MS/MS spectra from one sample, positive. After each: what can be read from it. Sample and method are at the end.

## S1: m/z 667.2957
70.0651 = 983 [C4H8N+]
71.0685 = 88
72.0810 = 226 [C4H10N+]
84.0447 = 114 [C4H6NO+]
84.0811 = 184 [C5H10N+]
86.0963 = 1000 [C5H12N+]
101.0712 = 102 [C4H9N2O+]
110.0716 = 107 [C5H8N3+]
116.0709 = 74 [C5H10NO2+]
120.0807 = 863 [C8H10N+]
121.0848 = 89
129.1023 = 125 [C6H13N2O+]
130.0657 = 72 [C9H8N+]
136.0761 = 160 [C8H10NO+]
140.0708 = 79 [C7H10NO2+]
146.0602 = 75 [C9H8NO+]
164.0708 = 256 [C9H10NO2+]
166.0862 = 140 [C9H12NO2+]
263.1178 = 102 [C17H15N2O+]
265.1337 = 136 [C17H17N2O+]
279.1116 = 469 [C17H15N2O2+]
293.1300 = 100
297.1243 = 137
309.1240 = 237 [C18H17N2O3+]
311.1383 = 305 [C18H19N2O3+]
337.1168 = 473 [C19H17N2O4+]
338.1260 = 89
339.1316 = 283 [C16H21NO7+•]
371.1620 = 90
452.2168 = 393 [C25H30N3O5+]
476.1795 = 74 [C26H26N3O6+]
478.1966 = 207 [C26H28N3O6+]
510.2242 = 234
617.2617 = 84 [C33H37N4O8+ (CH6O2 lost)]
635.2679 = 359
667.2981 = 101 [C34H43N4O10+ (precursor)]
ID: Tentative composition C34H43N4O10+. (p = 0.69). It comes off at 266 s.

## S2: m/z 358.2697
86.0963 = 1000 [C5H12N+]
199.1803 = 272 [C11H23N2O+]
227.1750 = 191 [C12H23N2O2+]
245.1857 = 47 [C12H25N2O3+]
ID: Ion C18H36N3O4+, likely [M+H]+ of C18H35N3O4; structure open. (p = 0.99). It comes off at 269 s.
Chance of each structure for C18H35N3O4 [M+H]+: Leu-leu-leu, CC(C)CC(N)C(=O)NC(CC(C)C)C(=O)NC(CC(C)C)C(=O)O (15%); Ile-Ile-Ile, CCC(C)C(N)C(=O)NC(C(=O)NC(C(=O)O)C(C)CC)C(C)CC (4%); other (81%)

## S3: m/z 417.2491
55.0544 = 39
72.0807 = 312 [C4H10N+]
73.0397 = 21
81.0334 = 24
82.0650 = 37
86.0963 = 121 [C5H12N+]
115.0542 = 40 [C9H7+]
117.0571 = 29
127.0865 = 97 [C6H11N2O+]
129.1021 = 33
130.0650 = 549 [C9H8N+]
132.0807 = 439 [C9H10N+]
132.1014 = 37
142.0651 = 94 [C10H8N+]
144.0807 = 334 [C10H10N+]
145.0758 = 142 [C9H9N2+]
159.0915 = 1000 [C10H11N2+]
160.0757 = 45 [C10H10NO+]
170.0599 = 466 [C11H8NO+]
184.1119 = 50 [C13H14N+]
186.1276 = 290 [C13H16N+]
187.0864 = 269 [C11H11N2O+]
196.1119 = 99 [C14H14N+]
198.1277 = 43 [C14H16N+]
199.1229 = 39
213.1383 = 172 [C14H17N2+]
231.1702 = 52 [C11H23N2O3+]
241.1330 = 312 [C15H17N2O+]
258.1596 = 896 [C15H20N3O+]
269.1278 = 84 [C16H17N2O2+]
272.1756 = 31
286.1545 = 414 [C16H20N3O2+]
400.2224 = 89 [C22H30N3O4+ (NH3 lost)]
417.2526 = 36 [C22H33N4O4+ (precursor)]
ID: Tentatively CCC(C)C(NC(=O)C(NC(=O)C(N)Cc1c[nH]c2ccccc12)C(C)C)C(=O)O or a related isomer (C22H32N4O4, [M+H]+). (p = 0.52). It comes off at 271 s.
Chance of each structure for C22H32N4O4 [M+H]+: CCC(C)C(NC(=O)C(NC(=O)C(N)Cc1c[nH]c2ccccc12)C(C)C)C(=O)O (37%); CC(C)CC(NC(=O)C(NC(=O)C(N)Cc1c[nH]c2ccccc12)C(C)C)C(=O)O (17%); other (46%)

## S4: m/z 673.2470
70.0651 = 170 [C4H8N+]
72.0808 = 101 [C4H10N+]
79.0544 = 53 [C6H7+]
84.0807 = 103 [C5H10N+]
86.0963 = 238 [C5H12N+]
87.0264 = 66 [C4H7S+]
91.0545 = 58 [C7H7+]
100.0394 = 55 [C4H6NO2+]
106.0650 = 1000 [C7H8N+]
114.0373 = 71 [C5H8NS+]
118.0649 = 80 [C8H8N+]
120.0809 = 81 [C8H10N+]
128.0528 = 202 [C6H10NS+]
129.1028 = 41 [C6H13N2O+]
130.0661 = 35
134.0603 = 42 [C8H8NO+]
145.0767 = 55 [C9H9N2+]
146.0606 = 73 [C9H8NO+]
147.0917 = 83 [C9H11N2+]
160.0423 = 140 [C6H10NO2S+]
173.0708 = 69 [C10H9N2O+]
174.0583 = 274 [C7H12NO2S+]
175.0859 = 81 [C10H11N2O+]
189.0696 = 49
191.0844 = 210
201.0658 = 169
213.0658 = 42
219.0769 = 36
259.0711 = 60
306.1234 = 59
307.1111 = 72
324.1366 = 366
333.0900 = 74
334.1170 = 81 [C11H20N5O5S+]
514.2101 = 248
524.1957 = 101 [C26H30N5O5S+]
ID: Tentatively CC1(C)SC(CNC(=O)C(NC(=O)C(NC(=O)C(N)c2ccccc2)C2NC(C(=O)O)C(C)(C)S2)c2ccccc2)NC1C(=O)O or a related isomer (C31H40N6O7S2, [M+H]+). Class: Carboxylic acids and derivatives. (p = 0.52). It comes off at 272 s.
Chance of each structure for C31H40N6O7S2 [M+H]+: CC1(C)SC(CNC(=O)C(NC(=O)C(NC(=O)C(N)c2ccccc2)C2NC(C(=O)O)C(C)(C)S2)c2ccccc2)NC1C(=O)O (41%); other (59%)

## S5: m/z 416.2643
60.0810 = 128 [C3H10N+]
67.0542 = 39 [C5H7+]
69.0699 = 25 [C5H9+]
70.0651 = 48 [C4H8N+]
71.0491 = 56 [C4H7O+]
71.0855 = 115 [C5H11+]
79.0541 = 26 [C6H7+]
81.0334 = 527 [C5H5O+]
81.0697 = 55 [C6H9+]
84.0807 = 20
85.0283 = 230 [C4H5O2+]
86.0963 = 231 [C5H12N+]
87.0440 = 21 [C4H7O2+]
93.0697 = 26 [C7H9+]
95.0855 = 35 [C7H11+]
97.0646 = 22 [C6H9O+]
99.0803 = 92 [C6H11O+]
116.0704 = 68 [C5H10NO2+]
123.0439 = 47 [C7H7O2+]
127.1114 = 26 [C8H15O+]
130.0652 = 21 [C9H8N+]
131.0854 = 19
133.1012 = 25 [C10H13+]
141.1273 = 309 [C9H17O+]
143.1178 = 24
144.1018 = 67 [C7H14NO2+]
151.1117 = 19
159.0915 = 74
169.1225 = 53 [C10H17O2+]
195.1378 = 132 [C12H19O2+]
237.1483 = 58 [C14H21O3+]
245.1861 = 19
273.1221 = 25
301.1179 = 19
321.1688 = 20
416.2633 = 1000 [C21H38NO7+ (precursor)]
ID: Ion C21H38NO7+, likely [M+H]+ of C21H37NO7; structure open. (p = 0.74). It comes off at 273 s.

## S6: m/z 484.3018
55.0544 = 37 [C4H7+]
67.0543 = 43 [C5H7+]
69.0700 = 19
71.0855 = 29
79.0541 = 19
81.0698 = 25
83.0494 = 16
83.0603 = 101 [C4H7N2+]
83.0855 = 17
93.0447 = 61 [C5H5N2+]
93.0698 = 20
95.0603 = 111 [C5H7N2+]
95.0855 = 21
97.1011 = 19
109.1012 = 28
110.0712 = 740 [C5H8N3+]
111.0550 = 20
112.0869 = 41 [C5H10N3+]
120.0809 = 22
139.1116 = 19
151.1118 = 19
156.0767 = 143 [C6H10N3O2+]
293.2102 = 16
420.2851 = 53 [C23H38N3O4+ (CH2O2 + H2O lost)]
438.2951 = 129 [C23H40N3O5+ (CH2O2 lost)]
466.2903 = 52 [C24H40N3O6+ (H2O lost)]
484.3011 = 1000 [C24H42N3O7+ (precursor)]
ID: Ion C24H42N3O7+, likely [M+H]+ of C24H41N3O7; structure open. Class: Carboxylic acids and derivatives. A better scan would help confirm this. (p = 0.76). It comes off at 274 s.

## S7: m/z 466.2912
55.0545 = 44 [C4H7+]
67.0542 = 122 [C5H7+]
69.0699 = 26
70.0652 = 122 [C4H8N+]
72.0807 = 72 [C4H10N+]
79.0542 = 28
81.0697 = 53 [C6H9+]
83.0602 = 124 [C4H7N2+]
86.0964 = 151 [C5H12N+]
93.0447 = 40 [C5H5N2+]
93.0697 = 27
95.0603 = 105 [C5H7N2+]
95.0855 = 42 [C7H11+]
97.1013 = 41 [C7H13+]
105.0698 = 27
107.0853 = 20
109.1010 = 36 [C8H13+]
110.0713 = 817 [C5H8N3+]
111.0552 = 27
112.0869 = 58 [C5H10N3+]
118.0862 = 36 [C5H12NO2+]
119.0856 = 17
120.0809 = 40 [C8H10N+]
125.0962 = 19
156.0768 = 250 [C6H10N3O2+]
402.2714 = 21
420.2863 = 93 [C23H38N3O4+ (CH2O2 lost)]
448.2801 = 32
466.2910 = 1000 [C24H40N3O6+ (precursor)]
ID: Tentative composition C24H40N3O6+. (p = 0.64). It comes off at 277 s.

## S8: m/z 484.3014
55.0545 = 43 [C4H7+]
67.0542 = 39 [C5H7+]
69.0699 = 25
70.0651 = 16
71.0854 = 24
72.0808 = 16
79.0542 = 20
81.0333 = 22
81.0698 = 36 [C6H9+]
83.0492 = 21
83.0602 = 76 [C4H7N2+]
83.0854 = 32 [C6H11+]
85.0282 = 16
93.0447 = 43 [C5H5N2+]
93.0698 = 23
95.0603 = 91 [C5H7N2+]
95.0853 = 21
97.1010 = 29 [C7H13+]
109.1010 = 17
110.0712 = 686 [C5H8N3+]
111.0553 = 18
112.0867 = 35 [C5H10N3+]
120.0808 = 15
125.0959 = 15
139.1118 = 20
156.0767 = 155 [C6H10N3O2+]
420.2868 = 43 [C23H38N3O4+ (CH2O2 + H2O lost)]
438.2954 = 102 [C23H40N3O5+ (CH2O2 lost)]
466.2904 = 57 [C24H40N3O6+ (H2O lost)]
484.3011 = 1000 [C24H42N3O7+ (precursor)]
ID: Ion C24H42N3O7+, likely [M+H]+ of C24H41N3O7; structure open. Class: Carboxylic acids and derivatives. A better scan would help confirm this. (p = 0.76). It comes off at 278 s.

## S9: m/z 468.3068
55.0545 = 40 [C4H7+]
67.0543 = 31
69.0699 = 21
71.0855 = 21
79.0541 = 26
81.0698 = 25
83.0602 = 109 [C4H7N2+]
84.0442 = 29
86.0963 = 50 [C5H12N+]
93.0448 = 51 [C5H5N2+]
93.0698 = 21
95.0603 = 105 [C5H7N2+]
95.0854 = 20
101.0709 = 27
102.0547 = 23
104.1069 = 85 [C5H14NO+]
110.0712 = 1000 [C5H8N3+]
112.0869 = 25
120.0807 = 20
156.0767 = 405 [C6H10N3O2+]
184.0734 = 70
242.1134 = 20
422.3008 = 52 [C23H40N3O4+ (CH2O2 lost)]
468.3060 = 961 [C24H42N3O6+ (precursor)]
ID: Tentative composition C24H42N3O6+. Class: Carboxylic acids and derivatives. (p = 0.76). It comes off at 281 s.

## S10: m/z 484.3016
55.0545 = 45 [C4H7+]
67.0543 = 34 [C5H7+]
69.0699 = 42 [C5H9+]
70.0652 = 16
71.0854 = 18
79.0542 = 23
81.0333 = 32 [C5H5O+]
81.0698 = 39 [C6H9+]
83.0490 = 22
83.0602 = 103 [C4H7N2+]
83.0855 = 21
84.0806 = 33 [C5H10N+]
85.0285 = 18
86.0963 = 53 [C5H12N+]
93.0448 = 44 [C5H5N2+]
93.0699 = 25
95.0491 = 17
95.0603 = 93 [C5H7N2+]
95.0854 = 28
97.1013 = 30
99.0802 = 17
107.0855 = 21
109.1010 = 17
110.0712 = 788 [C5H8N3+]
112.0868 = 45 [C5H10N3+]
120.0806 = 25
125.0960 = 17
139.1119 = 19
156.0767 = 229 [C6H10N3O2+]
420.2863 = 25
438.2953 = 110 [C23H40N3O5+ (CH2O2 lost)]
466.2895 = 27
484.3011 = 1000 [C24H42N3O7+ (precursor)]
ID: Ion C24H42N3O7+, likely [M+H]+ of C24H41N3O7; structure open. Class: Carboxylic acids and derivatives. A better scan would help confirm this. (p = 0.76). It comes off at 282 s.

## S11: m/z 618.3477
70.0651 = 1000 [C4H8N+]
81.0700 = 92 [C6H9+]
84.0446 = 94 [C4H6NO+]
85.0283 = 264 [C4H5O2+]
86.0963 = 820 [C5H12N+]
91.0631 = 100
93.0702 = 146 [C7H9+]
95.0857 = 120 [C7H11+]
97.0287 = 71 [C5H5O2+]
102.0552 = 69 [C4H8NO2+]
105.0701 = 101 [C8H9+]
120.0807 = 251 [C8H10N+]
133.1015 = 68 [C10H13+]
141.0189 = 161 [C6H5O4+]
145.1012 = 89 [C11H13+]
159.0922 = 130 [C10H11N2+]
159.1168 = 84 [C12H15+]
177.0551 = 180 [C10H9O3+]
177.1020 = 76 [C10H13N2O+]
187.1082 = 71 [C8H15N2O3+]
211.1489 = 123
215.1396 = 76 [C10H19N2O3+]
219.0497 = 95 [C8H11O7+]
243.1341 = 111 [C11H19N2O4+]
263.1389 = 215 [C14H19N2O3+]
318.1829 = 144
329.2469 = 102 [C22H33O2+]
335.2357 = 97 [C24H31O+]
353.2475 = 247 [C24H33O2+]
370.0390 = 102
371.2576 = 103 [C24H35O3+]
389.2708 = 76
511.2704 = 272
529.2781 = 280
547.2921 = 185 [C31H39N4O5+ (H9NO3 lost)]
565.2982 = 67
ID: Ion C31H48N5O8+, likely [M+H]+ of C31H47N5O8; structure open. Class: Polypeptides. A better scan would help confirm this. (p = 0.89). It comes off at 283 s.
Chance of each structure for C31H47N5O8 [M+H]+: CCC(C)C(NC(=O)C(N)CCC(=O)O)C(=O)NC(CC(C)C)C(=O)N1CCCC1C(=O)NC(Cc1ccccc1)C(=O)O (in silico) (6%); CCC(C)C(NC(=O)C(N)CCC(=O)O)C(=O)NC(C(=O)N1CCCC1C(=O)NC(Cc1ccccc1)C(=O)O)C(C)CC (in silico) (5%); other (89%)

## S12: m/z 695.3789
70.0651 = 136 [C4H8N+]
72.0807 = 40 [C4H10N+]
81.0699 = 102 [C6H9+]
86.0964 = 147 [C5H12N+]
93.0698 = 82 [C7H9+]
95.0855 = 65 [C7H11+]
105.0697 = 136 [C8H9+]
107.0853 = 72 [C8H11+]
108.0112 = 63 [C2H6NO2S+]
109.1013 = 48 [C8H13+]
119.0853 = 71 [C9H11+]
120.0806 = 80 [C8H10N+]
121.1011 = 39
126.0219 = 943 [C2H8NO3S+]
131.0852 = 46 [C10H11+]
133.1012 = 69 [C10H13+]
135.1167 = 56 [C10H15+]
145.1011 = 85 [C11H13+]
147.1168 = 74 [C11H15+]
157.1012 = 65 [C12H13+]
159.1167 = 126 [C12H15+]
161.1324 = 106 [C12H17+]
163.1114 = 36
173.1324 = 76 [C13H17+]
175.1116 = 40 [C12H15O+]
175.1484 = 40
185.1322 = 57 [C14H17+]
199.1488 = 55 [C15H19+]
208.0638 = 54 [C7H14NO4S+]
213.1635 = 50 [C16H21+]
319.2414 = 76
337.2516 = 122
355.2628 = 79 [C24H35O2+]
462.2661 = 269
480.2768 = 1000
498.2867 = 110 [C26H44NO6S+]
ID: Ion C32H59N2O12S+, likely [M+NH4]+ of C32H55NO12S; structure open. Class: Steroids and steroid derivatives. (p = 0.90). It comes off at 286 s.

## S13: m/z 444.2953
55.0544 = 49 [C4H7+]
57.0337 = 28 [C3H5O+]
60.0809 = 154 [C3H10N+]
67.0543 = 104 [C5H7+]
69.0698 = 38 [C5H9+]
71.0490 = 31 [C4H7O+]
71.0854 = 20
79.0541 = 74 [C6H7+]
81.0698 = 150 [C6H9+]
83.0853 = 52 [C6H11+]
84.0808 = 19
85.0283 = 635 [C4H5O2+]
91.0542 = 38 [C7H7+]
91.0637 = 22
93.0700 = 57 [C7H9+]
95.0854 = 126 [C7H11+]
97.0649 = 19
97.1010 = 20
105.0699 = 30 [C8H9+]
107.0854 = 44 [C8H11+]
109.1011 = 93 [C8H13+]
119.0855 = 37 [C9H11+]
121.0646 = 24
121.1010 = 50 [C9H13+]
123.0441 = 26 [C7H7O2+]
133.1020 = 26 [C10H13+]
139.0754 = 27 [C8H11O2+]
144.1019 = 46 [C7H14NO2+]
145.1010 = 35 [C11H13+]
147.0442 = 21
149.0965 = 21
201.1638 = 27 [C15H21+]
247.1686 = 26
265.1795 = 18
321.2048 = 34
444.2949 = 1000 [C23H42NO7+ (precursor)]
ID: A weak lead: CAR 16:2;O3, C23H41NO7, [M+H]+. (p = 0.85). It comes off at 296 s.

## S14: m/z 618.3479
67.0542 = 220 [C5H7+]
81.0697 = 351 [C6H9+]
85.0282 = 273 [C4H5O2+]
85.0647 = 189 [C5H9O+]
86.0962 = 185
91.0542 = 144 [C7H7+]
93.0698 = 209 [C7H9+]
95.0854 = 314 [C7H11+]
97.0283 = 197 [C5H5O2+]
105.0701 = 286 [C8H9+]
107.0857 = 266 [C8H11+]
109.1013 = 152 [C8H13+]
119.0855 = 205 [C9H11+]
121.1009 = 222 [C9H13+]
131.0855 = 202 [C10H11+]
133.1010 = 188 [C10H13+]
141.0182 = 262 [C6H5O4+]
143.0857 = 191 [C11H11+]
145.1012 = 230 [C11H13+]
147.1168 = 285 [C11H15+]
157.1012 = 290 [C12H13+]
159.1170 = 395 [C12H15+]
171.1167 = 151 [C13H15+]
173.1324 = 161 [C13H17+]
175.1114 = 257 [C12H15O+]
197.1327 = 144 [C15H17+]
335.2358 = 513 [C24H31O+]
353.2469 = 1000
371.2571 = 530
389.2682 = 485 [C24H37O4+]
407.2786 = 278 [C24H39O5+]
493.2565 = 154
511.2677 = 604
529.2786 = 977 [C30H41O8+ (H11NO4 lost)]
547.2897 = 952 [C30H43O9+ (H9NO3 lost)]
565.2986 = 486 [C30H45O10+ (2 H2O + NH3 lost)]
ID: Ion C30H52NO12+, likely [M+NH4]+ of C30H48O12; structure open. Class: Steroids and steroid derivatives. (p = 0.97). It comes off at 298 s.

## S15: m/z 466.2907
55.0544 = 51 [C4H7+]
67.0542 = 62 [C5H7+]
69.0699 = 25 [C5H9+]
70.0653 = 21
79.0540 = 47 [C6H7+]
81.0334 = 41 [C5H5O+]
81.0697 = 74 [C6H9+]
83.0602 = 50 [C4H7N2+]
84.0804 = 22
91.0542 = 57 [C7H7+]
91.0677 = 26
93.0445 = 36 [C5H5N2+]
93.0698 = 52 [C7H9+]
95.0491 = 32 [C6H7O+]
95.0603 = 82 [C5H7N2+]
95.0853 = 69 [C7H11+]
105.0698 = 44 [C8H9+]
107.0856 = 20
109.1010 = 35 [C8H13+]
110.0712 = 591 [C5H8N3+]
112.0869 = 26 [C5H10N3+]
119.0854 = 30 [C9H11+]
120.8893 = 15
133.1008 = 20
156.0767 = 135 [C6H10N3O2+]
407.8043 = 23
420.2874 = 115
466.2904 = 1000 [C24H40N3O6+ (precursor)]
ID: Tentative composition C24H40N3O6+. (p = 0.64). It comes off at 298 s.

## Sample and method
Source: Mus musculus
MS platform: Q Exactive
Sample: material: cecum; extract: 70% methanol
Project: BAAT knockout mouse metabolome
Tags: Mouse, bile acid, BAAT
